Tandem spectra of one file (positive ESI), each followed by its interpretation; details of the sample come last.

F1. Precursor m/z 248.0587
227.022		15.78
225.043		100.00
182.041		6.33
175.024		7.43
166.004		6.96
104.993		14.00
Reads as siloxane background ion. (p = 0.95). tR 87 s.

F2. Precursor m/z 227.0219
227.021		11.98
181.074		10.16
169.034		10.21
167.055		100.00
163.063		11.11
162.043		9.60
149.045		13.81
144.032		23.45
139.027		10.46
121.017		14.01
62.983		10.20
Reads as siloxane background ion. (p = 0.95). tR 86 s.

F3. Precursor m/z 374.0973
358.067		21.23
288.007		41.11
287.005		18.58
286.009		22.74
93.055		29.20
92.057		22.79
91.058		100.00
Formula candidates: C15H18F2N3O4S+ 0.54. The first would be C15H17F2N3O4S as [M+H]+. tR 86 s.

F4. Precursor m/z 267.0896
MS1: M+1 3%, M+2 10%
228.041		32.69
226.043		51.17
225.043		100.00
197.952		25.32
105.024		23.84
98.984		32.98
Reads as siloxane background ion. (p = 0.95). tR 87 s.

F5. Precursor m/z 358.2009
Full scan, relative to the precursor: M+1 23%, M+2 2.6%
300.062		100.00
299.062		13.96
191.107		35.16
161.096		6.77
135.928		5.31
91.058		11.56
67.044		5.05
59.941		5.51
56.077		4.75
Tentative composition C21H28NO4+. Much of the strong signal is not assigned to this ion. tR 87 s.

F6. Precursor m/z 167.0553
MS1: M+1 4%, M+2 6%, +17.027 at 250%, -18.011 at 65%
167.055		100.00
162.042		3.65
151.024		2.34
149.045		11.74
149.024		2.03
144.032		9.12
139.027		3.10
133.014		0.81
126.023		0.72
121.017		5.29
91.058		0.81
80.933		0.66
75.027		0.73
[M+H]+ of C5H10O6; best candidate, uncertain: Xylonic acid, O=C(O)C(O)C(O)C(O)CO. tR 86 s.

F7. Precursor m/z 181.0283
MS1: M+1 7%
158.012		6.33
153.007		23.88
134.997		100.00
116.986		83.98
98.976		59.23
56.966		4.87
Likely calcium adduct ion: CaC9H10Na+. (p = 0.95). tR 87 s.

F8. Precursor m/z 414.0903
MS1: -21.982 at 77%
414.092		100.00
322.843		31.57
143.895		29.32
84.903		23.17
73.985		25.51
Reads as inorganic or metal-containing ion. (p = 0.65). tR 87 s.

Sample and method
Organism or sample type: Homo sapiens
Instrument: Thermo Scientific Q Exactive Orbitrap
Sample: clinical group: secondary progressive multiple sclerosis; material: cerebrospinal fluid; treatment: intracerebroventricular transplantation of allogeneic neural stem cells; time: 6 months after transplantation; method: lipidomics positive mode; time group: FU6
Study: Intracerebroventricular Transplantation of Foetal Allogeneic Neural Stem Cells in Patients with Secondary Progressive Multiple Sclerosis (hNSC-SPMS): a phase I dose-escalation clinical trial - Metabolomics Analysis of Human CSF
